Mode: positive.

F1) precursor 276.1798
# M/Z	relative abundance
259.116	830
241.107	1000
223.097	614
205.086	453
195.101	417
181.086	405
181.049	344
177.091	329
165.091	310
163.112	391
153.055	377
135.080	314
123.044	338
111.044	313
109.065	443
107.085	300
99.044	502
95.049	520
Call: The ion is C13H26NO5+. Another ion of the same compound would help confirm this. RT = 67 s.
Peak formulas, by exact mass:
- m/z 195.101 C11H15O3+ (loss of C2H11NO2)
- m/z 181.086 C10H13O3+ (loss of C3H13NO2)
- m/z 177.091 C11H13O2+ (loss of C2H13NO3)
- m/z 165.091 C10H13O2+
- m/z 163.112 C11H15O+
- m/z 123.044 C7H7O2+
- m/z 111.044 C6H7O2+
- m/z 109.065 C7H9O+
- m/z 107.085 C8H11+
- m/z 99.044 C5H7O2+
- m/z 95.049 C6H7O+

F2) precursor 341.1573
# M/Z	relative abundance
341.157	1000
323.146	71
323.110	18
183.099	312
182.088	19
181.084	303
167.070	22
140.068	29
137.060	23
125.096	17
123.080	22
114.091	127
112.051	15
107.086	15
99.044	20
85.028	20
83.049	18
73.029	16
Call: Precursor loses H2O to 323.146. By mass alone: 85.028 C4H5O2+, 73.029 C3H5O2+. RT = 58 s

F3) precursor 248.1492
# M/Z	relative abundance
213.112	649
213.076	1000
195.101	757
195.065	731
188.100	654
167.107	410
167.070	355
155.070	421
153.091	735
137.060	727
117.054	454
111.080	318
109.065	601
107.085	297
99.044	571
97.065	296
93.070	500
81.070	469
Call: Likely formula C11H18O5 ([M+NH4]+, ion C11H22NO5+). RT = 62 s.
Peak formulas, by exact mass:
- m/z 213.112 C11H17O4+ (loss of H2O + NH3)
- m/z 195.101 C11H15O3+ (loss of 2 H2O + NH3)
- m/z 167.107 C10H15O2+ (loss of CH7NO3)
- m/z 167.070 C9H11O3+ (loss of C2H11NO2)
- m/z 155.070 C8H11O3+ (loss of C3H11NO2)
- m/z 153.091 C9H13O2+ (loss of C2H9NO3)
- m/z 137.060 C8H9O2+
- m/z 117.054 C5H9O3+
- m/z 111.080 C7H11O+
- m/z 109.065 C7H9O+
- m/z 107.085 C8H11+
- m/z 99.044 C5H7O2+
- m/z 97.065 C6H9O+
- m/z 93.070 C7H9+
- m/z 81.070 C6H9+

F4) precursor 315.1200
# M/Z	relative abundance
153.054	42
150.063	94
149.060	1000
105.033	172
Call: Likely Diethylene glycol dibenzoate, O=C(OCCOCCOC(=O)c1ccccc1)c1ccccc1 (C18H18O5, [M+H]+). This scan alone may not settle the call. RT = 68 s.
Possible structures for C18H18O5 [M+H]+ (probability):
- Diethylene glycol dibenzoate, O=C(OCCOCCOC(=O)c1ccccc1)c1ccccc1 (0.73)
- none of these (0.27)
Peak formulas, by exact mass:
- m/z 153.054 C8H9O3+
- m/z 149.060 C9H9O2+ (*CCOC(=O)c1ccccc1)
- m/z 105.033 C7H5O+ benzoyl

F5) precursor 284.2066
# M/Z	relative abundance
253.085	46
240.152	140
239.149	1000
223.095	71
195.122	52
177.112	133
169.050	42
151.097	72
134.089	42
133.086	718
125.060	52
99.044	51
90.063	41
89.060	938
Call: Tentatively 3,6,9,12,15-Pentaoxaheptadecan-1-ol, CCOCCOCCOCCOCCOCCO (C12H26O6, [M+NH4]+). RT = 52 s.
Possible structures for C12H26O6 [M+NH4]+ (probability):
- 3,6,9,12,15-Pentaoxaheptadecan-1-ol, CCOCCOCCOCCOCCOCCO (0.53)
- none of these (0.47)
Peak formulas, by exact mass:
- m/z 239.149 C10H23O6+ (loss of C2H7N)
- m/z 195.122 C8H19O5+ (loss of C4H11NO)
- m/z 151.097 C6H15O4+
- m/z 125.060 C7H9O2+
- m/z 99.044 C5H7O2+
- m/z 89.060 C4H9O2+

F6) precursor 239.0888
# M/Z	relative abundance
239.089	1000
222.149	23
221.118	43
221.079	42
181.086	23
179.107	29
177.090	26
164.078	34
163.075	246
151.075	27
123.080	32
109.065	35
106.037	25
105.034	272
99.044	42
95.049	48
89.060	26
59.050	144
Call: Tentative composition C10H16NaO5+. This scan alone may not settle the call. RT = 47 s.
Peak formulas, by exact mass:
- m/z 239.089 C10H16NaO5+ (precursor)
- m/z 221.079 C10H14NaO4+ (loss of H2O)
- m/z 181.086 C10H13O3+ (loss of H3NaO2)
- m/z 177.090 C9H14NaO2+ (loss of CH2O3)
- m/z 163.075 C10H11O2+ (loss of H5NaO3)
- m/z 151.075 C9H11O2+ (loss of CH5NaO3)
- m/z 109.065 C7H9O+
- m/z 105.034 C7H5O+
- m/z 99.044 C5H7O2+
- m/z 95.049 C6H7O+
- m/z 89.060 C4H9O2+
- m/z 59.050 C3H7O+

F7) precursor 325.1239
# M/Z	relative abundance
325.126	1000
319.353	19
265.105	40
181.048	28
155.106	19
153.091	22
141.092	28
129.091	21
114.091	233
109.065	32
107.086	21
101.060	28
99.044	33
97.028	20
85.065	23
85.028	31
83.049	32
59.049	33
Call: Tentative composition C14H22NaO7+. This scan alone may not settle the call. RT = 59 s.
Peak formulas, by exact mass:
- m/z 325.126 C14H22NaO7+ (precursor)
- m/z 265.105 C12H18NaO5+ (loss of C2H4O2)
- m/z 155.106 C9H15O2+
- m/z 153.091 C9H13O2+
- m/z 141.092 C8H13O2+
- m/z 129.091 C7H13O2+
- m/z 109.065 C7H9O+
- m/z 107.086 C8H11+
- m/z 101.060 C5H9O2+
- m/z 99.044 C5H7O2+
- m/z 97.028 C5H5O2+
- m/z 85.065 C5H9O+
- m/z 85.028 C4H5O2+
- m/z 83.049 C5H7O+
- m/z 59.049 C3H7O+

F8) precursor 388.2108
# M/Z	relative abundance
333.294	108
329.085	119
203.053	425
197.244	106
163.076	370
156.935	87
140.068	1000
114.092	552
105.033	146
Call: Tentative composition C22H30NO5+. This scan alone may not settle the call. RT = 60 s

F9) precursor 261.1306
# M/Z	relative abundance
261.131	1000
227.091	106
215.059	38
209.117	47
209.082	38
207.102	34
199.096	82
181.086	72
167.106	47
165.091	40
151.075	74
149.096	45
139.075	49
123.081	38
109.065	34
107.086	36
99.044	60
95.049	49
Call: The ion is C10H22NaO6+. Another ion of the same compound would help confirm this. RT = 63 s.
Peak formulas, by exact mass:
- m/z 261.131 C10H22NaO6+ (precursor)
- m/z 167.106 C10H15O2+ (loss of H7NaO4)
- m/z 165.091 C10H13O2+ (loss of H9NaO4)
- m/z 151.075 C9H11O2+
- m/z 139.075 C8H11O2+
- m/z 109.065 C7H9O+
- m/z 107.086 C8H11+
- m/z 99.044 C5H7O2+
- m/z 95.049 C6H7O+

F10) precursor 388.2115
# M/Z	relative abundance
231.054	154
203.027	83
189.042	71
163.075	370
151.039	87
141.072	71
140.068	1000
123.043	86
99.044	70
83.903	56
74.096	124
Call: Tentative composition C22H30NO5+. This scan alone may not settle the call. RT = 47 s

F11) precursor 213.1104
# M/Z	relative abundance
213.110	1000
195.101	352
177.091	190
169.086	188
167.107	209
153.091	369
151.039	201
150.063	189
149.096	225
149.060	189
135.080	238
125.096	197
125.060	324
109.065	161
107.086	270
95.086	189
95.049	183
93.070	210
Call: Tentative composition C11H17O4+. RT = 67 s.
Peak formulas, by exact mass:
- m/z 213.110 C11H17O4+ (precursor)
- m/z 195.101 C11H15O3+ (loss of H2O)
- m/z 177.091 C11H13O2+ (loss of 2 H2O)
- m/z 169.086 C9H13O3+ (loss of C2H4O)
- m/z 167.107 C10H15O2+ (loss of CH2O2)
- m/z 153.091 C9H13O2+ (loss of C2H4O2)
- m/z 151.039 C8H7O3+ (loss of C3H10O)
- m/z 149.060 C9H9O2+ (loss of C2H8O2)
- m/z 125.060 C7H9O2+ (loss of C4H8O2)
- m/z 109.065 C7H9O+
- m/z 107.086 C8H11+
- m/z 95.086 C7H11+
- m/z 95.049 C6H7O+
- m/z 93.070 C7H9+

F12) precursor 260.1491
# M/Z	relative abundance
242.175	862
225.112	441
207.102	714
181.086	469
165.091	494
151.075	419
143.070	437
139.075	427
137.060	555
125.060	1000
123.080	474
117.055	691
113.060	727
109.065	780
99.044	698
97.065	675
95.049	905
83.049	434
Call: Tentative composition C12H22NO5+. RT = 49 s.
Peak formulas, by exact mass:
- m/z 225.112 C12H17O4+ (loss of H2O + NH3)
- m/z 207.102 C12H15O3+ (loss of 2 H2O + NH3)
- m/z 181.086 C10H13O3+ (loss of C2H9NO2)
- m/z 165.091 C10H13O2+ (loss of C2H9NO3)
- m/z 151.075 C9H11O2+
- m/z 143.070 C7H11O3+
- m/z 139.075 C8H11O2+
- m/z 137.060 C8H9O2+
- m/z 125.060 C7H9O2+
- m/z 117.055 C5H9O3+
- m/z 113.060 C6H9O2+
- m/z 109.065 C7H9O+
- m/z 99.044 C5H7O2+
- m/z 97.065 C6H9O+
- m/z 95.049 C6H7O+
- m/z 83.049 C5H7O+

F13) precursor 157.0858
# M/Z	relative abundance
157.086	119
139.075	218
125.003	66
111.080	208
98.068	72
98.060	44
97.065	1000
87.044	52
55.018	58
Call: Likely formula C8H12O3 ([M+H]+, ion C8H13O3+). RT = 46 s.
Possible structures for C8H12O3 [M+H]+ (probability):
- 6-(2-oxopropyl)oxan-2-one, CC(=O)CC1CCCC(=O)O1 (0.14)
- 5-butanoyloxolan-2-one, CCCC(=O)C1CCC(=O)O1 (0.08)
- 3-(3-oxobutyl)oxolan-2-one, CC(=O)CCC1CCOC1=O (0.04)
- none of these (0.74)
Peak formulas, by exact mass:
- m/z 157.086 C8H13O3+ (precursor)
- m/z 139.075 C8H11O2+ (loss of H2O)
- m/z 111.080 C7H11O+ (loss of CH2O2)
- m/z 97.065 C6H9O+ (loss of C2H4O2)
- m/z 87.044 C4H7O2+ (loss of C4H6O)
- m/z 55.018 C3H3O+

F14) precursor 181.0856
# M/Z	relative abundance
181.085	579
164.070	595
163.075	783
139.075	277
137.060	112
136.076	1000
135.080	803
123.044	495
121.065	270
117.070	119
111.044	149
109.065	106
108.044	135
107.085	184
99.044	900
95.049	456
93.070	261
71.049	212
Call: The ion is C10H13O3+. This scan alone may not settle the call. RT = 45 s.
Peak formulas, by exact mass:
- m/z 181.085 C10H13O3+ (precursor)
- m/z 163.075 C10H11O2+ (loss of H2O)
- m/z 139.075 C8H11O2+ (loss of C2H2O)
- m/z 137.060 C8H9O2+ (loss of C2H4O)
- m/z 123.044 C7H7O2+ (loss of C3H6O)
- m/z 121.065 C8H9O+ (loss of C2H4O2)
- m/z 117.070 C9H9+ (loss of CH2O2 + H2O)
- m/z 111.044 C6H7O2+ (loss of C4H6O)
- m/z 109.065 C7H9O+ (loss of C3H4O2)
- m/z 107.085 C8H11+ (loss of C2H2O3)
- m/z 99.044 C5H7O2+ (loss of C5H6O)
- m/z 95.049 C6H7O+ (loss of C4H6O2)
- m/z 93.070 C7H9+ (loss of C3H4O3)
- m/z 71.049 C4H7O+

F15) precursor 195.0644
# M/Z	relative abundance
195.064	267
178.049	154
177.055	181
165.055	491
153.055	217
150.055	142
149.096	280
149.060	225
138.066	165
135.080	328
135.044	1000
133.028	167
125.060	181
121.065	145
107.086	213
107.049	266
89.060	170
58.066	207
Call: The ion is C10H11O4+. This scan alone may not settle the call. RT = 50 s.
Peak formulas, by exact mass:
- m/z 195.064 C10H11O4+ (precursor)
- m/z 177.055 C10H9O3+ (loss of H2O)
- m/z 165.055 C9H9O3+ (loss of CH2O)
- m/z 153.055 C8H9O3+ (loss of C2H2O)
- m/z 149.060 C9H9O2+ (loss of CH2O2)
- m/z 135.044 C8H7O2+ (loss of C2H4O2)
- m/z 133.028 C8H5O2+ (loss of C2H6O2)
- m/z 125.060 C7H9O2+ (loss of C3H2O2)
- m/z 121.065 C8H9O+ (loss of C2H2O3)
- m/z 107.086 C8H11+ (loss of C2O4)
- m/z 107.049 C7H7O+ (loss of C3H4O3)

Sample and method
Sample origin: Homo sapiens
Mass spectrometer: Q Exactive
Sample: time: day 3; method: C18 reverse phase, positive ESI, Q Exactive; material: oral cavity swab; extract: ethanol-water (9:1)
Repository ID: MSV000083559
